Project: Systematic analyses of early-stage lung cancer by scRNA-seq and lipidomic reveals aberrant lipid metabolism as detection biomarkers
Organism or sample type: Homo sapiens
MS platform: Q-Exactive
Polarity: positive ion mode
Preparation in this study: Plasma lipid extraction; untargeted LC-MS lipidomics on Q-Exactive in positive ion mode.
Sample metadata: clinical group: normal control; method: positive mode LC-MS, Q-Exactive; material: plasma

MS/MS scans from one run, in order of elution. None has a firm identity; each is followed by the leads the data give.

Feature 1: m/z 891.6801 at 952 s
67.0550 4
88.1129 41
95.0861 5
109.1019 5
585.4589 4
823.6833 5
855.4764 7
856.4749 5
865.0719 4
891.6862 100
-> Low-mass fragments fit 109.1019 C8H13+, 95.0861 C7H11+, 88.1129 C5H14N+, 67.0550 C5H7+.

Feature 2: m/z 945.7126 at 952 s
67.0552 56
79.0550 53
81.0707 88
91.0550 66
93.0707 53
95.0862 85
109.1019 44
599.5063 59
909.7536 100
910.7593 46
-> Low-mass fragments fit 109.1019 C8H13+, 95.0862 C7H11+, 93.0707 C7H9+, 91.0550 C7H7+, 81.0707 C6H9+, 79.0550 C6H7+, 67.0552 C5H7+. Often a marker: 91.0550 (benzyl or tropylium); isomers are possible.

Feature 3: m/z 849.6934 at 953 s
59.0612 5
67.0551 13 C5H7+
69.0706 6 C5H9+
81.0707 15 C6H9+
93.0707 6 C7H9+
95.0862 12 C7H11+
109.1015 6 C8H13+
547.4730 6
569.4535 7
849.6957 100 precursor
-> Ion formula probably C53H94NaO6+.

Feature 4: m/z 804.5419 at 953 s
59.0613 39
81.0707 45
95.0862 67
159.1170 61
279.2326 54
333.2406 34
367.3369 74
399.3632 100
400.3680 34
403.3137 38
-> Low-mass fragments fit 159.1170 C12H15+, 95.0862 C7H11+, 81.0707 C6H9+, 59.0613 C2H7N2+.

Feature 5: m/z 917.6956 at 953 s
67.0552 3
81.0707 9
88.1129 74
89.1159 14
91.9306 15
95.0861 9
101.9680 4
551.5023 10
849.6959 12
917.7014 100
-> Low-mass fragments fit 95.0861 C7H11+, 88.1129 C5H14N+, 81.0707 C6H9+.

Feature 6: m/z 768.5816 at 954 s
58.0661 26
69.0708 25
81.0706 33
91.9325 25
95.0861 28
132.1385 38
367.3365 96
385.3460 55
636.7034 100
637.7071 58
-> Low-mass fragments fit 132.1385 C7H18NO+, 95.0861 C7H11+, 81.0706 C6H9+, 69.0708 C5H9+, 58.0661 C3H8N+.

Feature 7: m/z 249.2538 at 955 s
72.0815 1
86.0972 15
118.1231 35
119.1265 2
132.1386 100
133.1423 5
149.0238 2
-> Low-mass fragments fit 132.1386 C7H18NO+, 118.1231 C6H16NO+.

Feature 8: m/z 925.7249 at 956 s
67.0552 10 C5H7+
74.0974 7
79.0550 6 C6H7+
81.0707 12 C6H9+
91.0550 5 C7H7+
93.0704 5 C7H9+
95.0862 11 C7H11+
109.1021 5 C8H13+
669.4808 5
925.7275 100 precursor
-> Ion formula probably C59H98NaO6+.
